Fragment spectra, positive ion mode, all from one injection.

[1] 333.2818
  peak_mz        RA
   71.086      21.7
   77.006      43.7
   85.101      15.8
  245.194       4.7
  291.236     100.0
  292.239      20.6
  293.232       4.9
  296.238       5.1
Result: Mass differences fit C3H6 to 291.236. Small ions: 85.101 C6H13+, 71.086 C5H11+. Candidate ion formulas, none certain: C19H41O2S+ (70% of fragment height). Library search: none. Observed at 31.3 min.

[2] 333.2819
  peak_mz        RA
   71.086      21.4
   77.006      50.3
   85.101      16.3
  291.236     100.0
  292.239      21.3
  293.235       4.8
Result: Mass differences fit C3H6 to 291.236. Small ions: 85.101 C6H13+, 71.086 C5H11+. Candidate ion formulas, none certain: C19H41O2S+ (73% of fragment height). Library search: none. Observed at 31.3 min.

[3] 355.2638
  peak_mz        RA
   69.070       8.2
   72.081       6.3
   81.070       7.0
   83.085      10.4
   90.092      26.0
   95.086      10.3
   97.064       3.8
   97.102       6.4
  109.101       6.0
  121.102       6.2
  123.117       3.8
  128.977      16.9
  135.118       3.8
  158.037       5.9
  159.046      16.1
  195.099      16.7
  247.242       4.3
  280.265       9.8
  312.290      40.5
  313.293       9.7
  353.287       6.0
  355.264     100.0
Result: Small ions: 135.118 C10H15+, 123.117 C9H15+, 121.102 C9H13+, 109.101 C8H13+, 97.102 C7H13+, 95.086 C7H11+, 90.092 C4H12NO+, 83.085 C6H11+, 81.070 C6H9+, 72.081 C4H10N+, 69.070 C5H9+. No formula scored well. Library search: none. Observed at 31.4 min.

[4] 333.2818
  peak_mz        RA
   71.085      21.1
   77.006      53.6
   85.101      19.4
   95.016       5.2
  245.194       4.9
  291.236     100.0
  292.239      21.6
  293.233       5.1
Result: Mass differences fit C3H6 to 291.236. Small ions: 85.101 C6H13+, 71.085 C5H11+. Candidate ion formulas, none certain: C19H41O2S+ (74% of fragment height). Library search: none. Observed at 31.4 min.

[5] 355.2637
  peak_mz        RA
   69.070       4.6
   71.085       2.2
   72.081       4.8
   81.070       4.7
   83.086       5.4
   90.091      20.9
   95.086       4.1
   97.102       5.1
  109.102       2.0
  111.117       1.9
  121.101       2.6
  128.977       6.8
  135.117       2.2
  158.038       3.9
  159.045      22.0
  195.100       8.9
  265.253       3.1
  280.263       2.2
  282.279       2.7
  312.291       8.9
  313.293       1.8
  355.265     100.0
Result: Ion formula probably C24H35O2+. This spectrum alone may not be enough to confirm it. Observed at 31.4 min.

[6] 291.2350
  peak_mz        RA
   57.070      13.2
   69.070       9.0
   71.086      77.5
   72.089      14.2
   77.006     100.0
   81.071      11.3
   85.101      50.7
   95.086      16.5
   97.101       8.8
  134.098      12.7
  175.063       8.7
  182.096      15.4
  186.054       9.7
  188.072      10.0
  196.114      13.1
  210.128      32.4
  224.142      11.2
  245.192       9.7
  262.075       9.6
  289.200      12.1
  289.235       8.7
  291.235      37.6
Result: C16H35O2S+; most likely C16H34O2S as [M+H]+. No structure assigned. Observed at 31.4 min.
Fragment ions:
291.235 C16H35O2S+ precursor
97.101 C7H13+
95.086 C7H11+
85.101 C6H13+
81.071 C6H9+
77.006 C2H5OS+
71.086 C5H11+
69.070 C5H9+
57.070 C4H9+

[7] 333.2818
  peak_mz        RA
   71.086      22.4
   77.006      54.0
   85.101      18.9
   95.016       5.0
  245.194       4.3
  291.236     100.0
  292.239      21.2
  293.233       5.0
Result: Mass differences fit C3H6 to 291.236. Small ions: 85.101 C6H13+, 71.086 C5H11+. Candidate ion formulas, none certain: C19H41O2S+ (73% of fragment height). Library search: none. Observed at 31.4 min.

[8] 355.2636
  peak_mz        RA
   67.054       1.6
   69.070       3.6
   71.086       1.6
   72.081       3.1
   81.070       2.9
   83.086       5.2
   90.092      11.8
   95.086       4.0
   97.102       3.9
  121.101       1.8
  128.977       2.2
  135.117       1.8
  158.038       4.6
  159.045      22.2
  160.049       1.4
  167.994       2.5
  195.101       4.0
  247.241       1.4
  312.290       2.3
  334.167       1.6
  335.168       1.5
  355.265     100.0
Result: Ion formula probably C24H35O2+. This spectrum alone may not be enough to confirm it. Observed at 31.4 min.
Fragment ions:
355.265 C24H35O2+ precursor
159.045 C10H7O2+
135.117 C10H15+
121.101 C9H13+
97.102 C7H13+
95.086 C7H11+
83.086 C6H11+
81.070 C6H9+
71.086 C5H11+
69.070 C5H9+
67.054 C5H7+
Chance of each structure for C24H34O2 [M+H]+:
CC(C)=CCC(C)=CCC(C)=CCCC1(C)CCc2cc(O)ccc2O1 (13%)
not listed (87%)

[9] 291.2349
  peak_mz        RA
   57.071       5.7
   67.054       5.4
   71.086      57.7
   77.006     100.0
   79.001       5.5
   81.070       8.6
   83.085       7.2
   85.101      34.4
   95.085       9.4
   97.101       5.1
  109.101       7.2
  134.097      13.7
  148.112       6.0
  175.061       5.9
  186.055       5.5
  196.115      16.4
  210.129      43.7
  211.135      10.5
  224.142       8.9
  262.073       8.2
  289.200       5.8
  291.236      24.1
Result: C16H35O2S+; most likely C16H34O2S as [M+H]+. No structure assigned. Observed at 31.4 min.
Fragment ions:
291.236 C16H35O2S+ precursor
109.101 C8H13+
97.101 C7H13+
95.085 C7H11+
85.101 C6H13+
83.085 C6H11+
81.070 C6H9+
77.006 C2H5OS+
71.086 C5H11+
67.054 C5H7+

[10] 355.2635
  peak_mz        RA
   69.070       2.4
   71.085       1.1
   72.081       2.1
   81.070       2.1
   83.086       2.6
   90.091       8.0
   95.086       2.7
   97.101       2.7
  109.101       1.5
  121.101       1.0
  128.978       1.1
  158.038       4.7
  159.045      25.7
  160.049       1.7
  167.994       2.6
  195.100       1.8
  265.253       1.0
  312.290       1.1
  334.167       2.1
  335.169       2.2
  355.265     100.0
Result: Ion formula probably C24H35O2+. This spectrum alone may not be enough to confirm it. Observed at 31.4 min.

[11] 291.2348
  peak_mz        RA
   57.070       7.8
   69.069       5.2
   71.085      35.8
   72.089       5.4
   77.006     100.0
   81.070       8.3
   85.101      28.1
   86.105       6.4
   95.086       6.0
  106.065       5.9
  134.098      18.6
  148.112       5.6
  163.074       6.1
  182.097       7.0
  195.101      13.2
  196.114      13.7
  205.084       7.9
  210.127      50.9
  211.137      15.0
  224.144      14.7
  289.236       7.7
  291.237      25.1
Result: C16H35O2S+; most likely C16H34O2S as [M+H]+. No structure assigned. Observed at 31.4 min.
Fragment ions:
291.237 C16H35O2S+ precursor
95.086 C7H11+
85.101 C6H13+
81.070 C6H9+
77.006 C2H5OS+
71.085 C5H11+
69.069 C5H9+
57.070 C4H9+

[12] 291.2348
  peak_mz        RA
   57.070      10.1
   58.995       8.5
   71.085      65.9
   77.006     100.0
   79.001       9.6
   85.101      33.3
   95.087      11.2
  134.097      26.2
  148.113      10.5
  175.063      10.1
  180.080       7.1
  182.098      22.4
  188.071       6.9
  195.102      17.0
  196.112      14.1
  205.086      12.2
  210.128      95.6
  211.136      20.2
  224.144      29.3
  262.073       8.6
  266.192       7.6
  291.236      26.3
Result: Small ions: 85.101 C6H13+, 71.085 C5H11+, 57.070 C4H9+. No formula scored well. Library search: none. Observed at 31.5 min.

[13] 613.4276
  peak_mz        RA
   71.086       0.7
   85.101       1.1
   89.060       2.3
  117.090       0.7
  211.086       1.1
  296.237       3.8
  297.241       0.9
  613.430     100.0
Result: Small ions: 89.060 C4H9O2+, 85.101 C6H13+, 71.086 C5H11+. No formula scored well. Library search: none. Observed at 31.6 min.

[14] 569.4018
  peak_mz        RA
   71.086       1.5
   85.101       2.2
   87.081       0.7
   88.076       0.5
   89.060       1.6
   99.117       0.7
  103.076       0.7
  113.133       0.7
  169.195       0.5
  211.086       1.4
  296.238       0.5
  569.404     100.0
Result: Small ions: 169.195 C12H25+, 113.133 C8H17+, 103.076 C5H11O2+, 99.117 C7H15+, 89.060 C4H9O2+, 88.076 C4H10NO+, 87.081 C5H11O+, 85.101 C6H13+, 71.086 C5H11+. No formula scored well. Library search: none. Observed at 31.7 min.

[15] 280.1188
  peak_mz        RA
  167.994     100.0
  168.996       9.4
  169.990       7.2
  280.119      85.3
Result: C15H22NS2+; most likely C15H21NS2 as [M+H]+. No structure assigned. Observed at 31.9 min.
Fragment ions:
280.119 C15H22NS2+ precursor
167.994 C7H6NS2+
Chance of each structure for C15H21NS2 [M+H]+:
CCCCCCC(C)Sc1nc2ccccc2s1 (in silico) (6%)
2-octylsulfanyl-1,3-benzothiazole, CCCCCCCCSc1nc2ccccc2s1 (in silico) (6%)
2-(2-ethylhexylsulfanyl)-1,3-benzothiazole, CCCCC(CC)CSc1nc2ccccc2s1 (4%)
not listed (84%)

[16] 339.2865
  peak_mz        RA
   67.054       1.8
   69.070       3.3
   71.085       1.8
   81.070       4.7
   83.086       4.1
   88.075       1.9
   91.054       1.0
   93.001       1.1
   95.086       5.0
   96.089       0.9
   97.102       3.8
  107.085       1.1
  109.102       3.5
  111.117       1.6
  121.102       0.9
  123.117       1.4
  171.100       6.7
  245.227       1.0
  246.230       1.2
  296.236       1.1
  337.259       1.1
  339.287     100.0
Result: Small ions: 123.117 C9H15+, 121.102 C9H13+, 111.117 C8H15+, 109.102 C8H13+, 107.085 C8H11+, 97.102 C7H13+, 95.086 C7H11+, 91.054 C7H7+, 88.075 C4H10NO+, 83.086 C6H11+, 81.070 C6H9+, 71.085 C5H11+, 69.070 C5H9+, 67.054 C5H7+. No formula scored well. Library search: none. Observed at 32.0 min.

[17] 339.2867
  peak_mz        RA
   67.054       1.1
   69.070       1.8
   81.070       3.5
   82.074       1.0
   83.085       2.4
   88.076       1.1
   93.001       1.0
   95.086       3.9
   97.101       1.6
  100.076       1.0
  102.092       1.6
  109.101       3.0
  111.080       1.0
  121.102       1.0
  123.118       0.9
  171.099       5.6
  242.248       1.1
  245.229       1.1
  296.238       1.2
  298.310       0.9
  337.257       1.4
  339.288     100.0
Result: Small ions: 123.118 C9H15+, 121.102 C9H13+, 109.101 C8H13+, 102.092 C5H12NO+, 100.076 C5H10NO+, 97.101 C7H13+, 95.086 C7H11+, 88.076 C4H10NO+, 83.085 C6H11+, 81.070 C6H9+, 69.070 C5H9+, 67.054 C5H7+. No formula scored well. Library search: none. Observed at 32.0 min.

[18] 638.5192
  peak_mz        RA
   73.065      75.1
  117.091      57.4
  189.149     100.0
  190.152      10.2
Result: Ion formula probably C34H72NO9+. Observed at 32.1 min.
Fragment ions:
189.149 C10H21O3+
117.091 C6H13O2+
73.065 C4H9O+

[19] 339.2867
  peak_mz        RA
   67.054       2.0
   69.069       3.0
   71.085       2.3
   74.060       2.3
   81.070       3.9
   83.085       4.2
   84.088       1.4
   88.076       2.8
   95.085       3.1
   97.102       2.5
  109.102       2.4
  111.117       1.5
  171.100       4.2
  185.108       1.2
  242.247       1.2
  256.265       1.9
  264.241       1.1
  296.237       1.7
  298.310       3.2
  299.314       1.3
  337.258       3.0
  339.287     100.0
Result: Small ions: 111.117 C8H15+, 109.102 C8H13+, 97.102 C7H13+, 95.085 C7H11+, 88.076 C4H10NO+, 83.085 C6H11+, 81.070 C6H9+, 74.060 C3H8NO+, 71.085 C5H11+, 69.069 C5H9+, 67.054 C5H7+. No formula scored well. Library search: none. Observed at 32.1 min.

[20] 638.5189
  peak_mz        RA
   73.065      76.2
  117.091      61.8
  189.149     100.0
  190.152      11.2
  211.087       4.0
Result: Ion formula probably C34H72NO9+. Observed at 32.1 min.
Fragment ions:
189.149 C10H21O3+
117.091 C6H13O2+
73.065 C4H9O+

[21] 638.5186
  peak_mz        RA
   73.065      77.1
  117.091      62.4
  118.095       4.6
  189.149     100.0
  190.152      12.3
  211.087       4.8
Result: Ion formula probably C34H72NO9+. Observed at 32.1 min.
Fragment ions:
189.149 C10H21O3+
117.091 C6H13O2+
73.065 C4H9O+

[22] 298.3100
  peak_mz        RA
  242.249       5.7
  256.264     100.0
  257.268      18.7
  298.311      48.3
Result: C19H40NO+; most likely C19H39NO as [M+H]+. No structure assigned. Observed at 32.1 min.
Fragment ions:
298.311 C19H40NO+ precursor
256.264 C16H34NO+
242.249 C15H32NO+
Chance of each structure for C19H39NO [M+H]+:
Hexadecanoic acid propylamide, CCCCCCCCCCCCCCCC(=O)NCCC (15%)
Palmitoylisopropylamide, CCCCCCCCCCCCCCCC(=O)NC(C)C (9%)
not listed (76%)

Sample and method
Species: Pseudomonas fluorescens
Acquired on: maXis
Study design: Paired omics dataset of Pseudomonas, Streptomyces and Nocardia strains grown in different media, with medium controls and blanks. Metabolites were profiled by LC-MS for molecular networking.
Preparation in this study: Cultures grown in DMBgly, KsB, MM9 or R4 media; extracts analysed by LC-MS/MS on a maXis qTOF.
Sample metadata: strain: Pf0-1 LK194 Gac+; medium: DMBgly
Dataset: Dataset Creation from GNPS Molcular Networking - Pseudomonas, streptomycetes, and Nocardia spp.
